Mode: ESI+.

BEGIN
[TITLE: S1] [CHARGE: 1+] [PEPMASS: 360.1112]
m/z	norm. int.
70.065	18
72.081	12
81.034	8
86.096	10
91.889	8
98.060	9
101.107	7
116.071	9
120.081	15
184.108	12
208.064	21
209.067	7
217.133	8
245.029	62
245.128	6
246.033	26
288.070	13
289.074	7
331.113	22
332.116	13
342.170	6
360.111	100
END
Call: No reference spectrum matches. No confident formula. Neutral losses: CO to 332.116. Low-mass fragments fit 120.081 C8H10N+, 116.071 C5H10NO2+, 101.107 C5H13N2+, 98.060 C5H8NO+, 86.096 C5H12N+, 81.034 C5H5O+, 72.081 C4H10N+, 70.065 C4H8N+. Commonly read as 120.081 (phenylalanine immonium), 86.096 (leucine or isoleucine immonium), 70.065 (proline immonium), though other structures fit. RT 161 s.

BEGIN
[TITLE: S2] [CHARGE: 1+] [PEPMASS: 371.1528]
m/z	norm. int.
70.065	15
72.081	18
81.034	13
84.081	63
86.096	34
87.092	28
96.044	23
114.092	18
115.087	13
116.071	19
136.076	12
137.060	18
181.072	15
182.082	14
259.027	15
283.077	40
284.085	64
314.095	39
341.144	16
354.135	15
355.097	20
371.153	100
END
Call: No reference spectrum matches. No confident formula. Neutral losses: CH2O to 341.144. Low-mass fragments fit 137.060 C8H9O2+, 136.076 C8H10NO+, 116.071 C5H10NO2+, 115.087 C5H11N2O+, 114.092 C6H12NO+, 96.044 C5H6NO+, 87.092 C4H11N2+, 86.096 C5H12N+, 84.081 C5H10N+, 81.034 C5H5O+, 72.081 C4H10N+, 70.065 C4H8N+. Commonly read as 136.076 (tyrosine immonium), 86.096 (leucine or isoleucine immonium), 84.081 (lysine or pipecolate immonium), though other structures fit. RT 161 s.

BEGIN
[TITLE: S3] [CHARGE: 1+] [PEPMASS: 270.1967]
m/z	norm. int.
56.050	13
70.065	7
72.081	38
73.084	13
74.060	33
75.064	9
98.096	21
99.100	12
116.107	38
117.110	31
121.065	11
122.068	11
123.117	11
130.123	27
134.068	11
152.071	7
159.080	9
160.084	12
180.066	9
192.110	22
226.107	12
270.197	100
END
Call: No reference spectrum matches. No confident formula. Low-mass fragments fit 123.117 C9H15+, 98.096 C6H12N+, 72.081 C4H10N+, 70.065 C4H8N+, 56.050 C3H6N+. Commonly read as 70.065 (proline immonium), though other structures fit. RT 162 s.

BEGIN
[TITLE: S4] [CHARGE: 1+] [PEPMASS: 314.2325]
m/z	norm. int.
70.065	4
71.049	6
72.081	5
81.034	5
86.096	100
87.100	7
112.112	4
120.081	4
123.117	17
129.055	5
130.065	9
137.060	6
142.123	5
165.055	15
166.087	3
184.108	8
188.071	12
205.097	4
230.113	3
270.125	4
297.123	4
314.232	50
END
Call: Ion formula probably C17H32NO4+. Class: Carboxylic acids and derivatives. RT 162 s.
Fragment ions: 314.232: C17H32NO4+ precursor; 165.055: C9H9O3+; 142.123: C8H16NO+; 137.060: C8H9O2+; 130.065: C9H8N+; 129.055: C6H9O3+; 123.117: C9H15+; 86.096: C5H12N+; 81.034: C5H5O+; 72.081: C4H10N+; 71.049: C4H7O+

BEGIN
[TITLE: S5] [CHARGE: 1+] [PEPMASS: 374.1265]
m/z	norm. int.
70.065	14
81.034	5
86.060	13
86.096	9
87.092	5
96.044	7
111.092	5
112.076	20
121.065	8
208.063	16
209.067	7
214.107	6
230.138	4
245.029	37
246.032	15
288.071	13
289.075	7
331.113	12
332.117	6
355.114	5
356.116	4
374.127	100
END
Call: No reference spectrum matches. No confident formula. Neutral losses: H2O to 356.116, C2H2O to 332.117. Low-mass fragments fit 121.065 C8H9O+, 112.076 C6H10NO+, 111.092 C6H11N2+, 96.044 C5H6NO+, 87.092 C4H11N2+, 86.096 C5H12N+, 86.060 C4H8NO+, 81.034 C5H5O+, 70.065 C4H8N+. Commonly read as 86.096 (leucine or isoleucine immonium), 70.065 (proline immonium), though other structures fit. RT 163 s.

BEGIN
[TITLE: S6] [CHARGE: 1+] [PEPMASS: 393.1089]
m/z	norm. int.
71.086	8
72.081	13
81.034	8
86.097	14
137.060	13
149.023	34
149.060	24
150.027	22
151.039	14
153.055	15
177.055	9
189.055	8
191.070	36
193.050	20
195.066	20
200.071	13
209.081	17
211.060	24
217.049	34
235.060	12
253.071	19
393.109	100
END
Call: Ion formula probably C19H19ClN4NaO2+. Another ion of the same compound would help confirm this. RT 164 s.
Fragment ions: 393.109: C19H19ClN4NaO2+ precursor; 211.060: C8H13ClN2NaO+; 200.071: C12H10NO2+; 195.066: C8H13ClN2Na+; 150.027: C4H5N3NaO2+; 137.060: C8H9O2+; 86.097: C5H12N+; 81.034: C5H5O+; 72.081: C4H10N+; 71.086: C5H11+

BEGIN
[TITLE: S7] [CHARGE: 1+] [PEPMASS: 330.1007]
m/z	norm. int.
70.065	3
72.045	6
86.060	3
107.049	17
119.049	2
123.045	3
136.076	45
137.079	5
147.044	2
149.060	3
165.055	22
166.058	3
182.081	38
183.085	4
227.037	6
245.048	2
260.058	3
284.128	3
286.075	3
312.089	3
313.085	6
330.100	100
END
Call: C14H20NO6S+; most likely C14H19NO6S as [M+H]+. No structure assigned. RT 172 s.
Fragment ions: 330.100: C14H20NO6S+ precursor; 286.075: C12H16NO5S+ loss of C2H4O; 260.058: C10H14NO5S+ loss of C4H6O; 245.048: C10H13O5S+ loss of C4H7NO; 227.037: C10H11O4S+; 182.081: C9H12NO3+; 165.055: C9H9O3+; 149.060: C9H9O2+; 147.044: C9H7O2+; 136.076: C8H10NO+; 123.045: C7H7O2+; 119.049: C8H7O+; 107.049: C7H7O+; 86.060: C4H8NO+; 72.045: C3H6NO+; 70.065: C4H8N+

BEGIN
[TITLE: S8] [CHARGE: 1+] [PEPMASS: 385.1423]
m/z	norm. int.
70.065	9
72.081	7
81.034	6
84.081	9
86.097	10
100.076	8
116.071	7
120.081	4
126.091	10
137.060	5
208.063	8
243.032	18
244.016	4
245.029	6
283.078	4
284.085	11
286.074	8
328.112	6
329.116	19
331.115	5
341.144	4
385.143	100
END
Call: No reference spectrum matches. No confident formula. Low-mass fragments fit 137.060 C8H9O2+, 126.091 C7H12NO+, 120.081 C8H10N+, 116.071 C5H10NO2+, 100.076 C5H10NO+, 86.097 C5H12N+, 84.081 C5H10N+, 81.034 C5H5O+, 72.081 C4H10N+, 70.065 C4H8N+. Commonly read as 120.081 (phenylalanine immonium), 86.097 (leucine or isoleucine immonium), 84.081 (lysine or pipecolate immonium), though other structures fit. RT 173 s.

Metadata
Source: Homo sapiens
Mass spectrometer: Q Exactive
Study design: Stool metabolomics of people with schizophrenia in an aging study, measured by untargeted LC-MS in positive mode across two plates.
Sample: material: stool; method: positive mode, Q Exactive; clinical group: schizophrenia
Title: Schizophrenia and aging study
Tags: Metabolomics, Stool, LC/MS
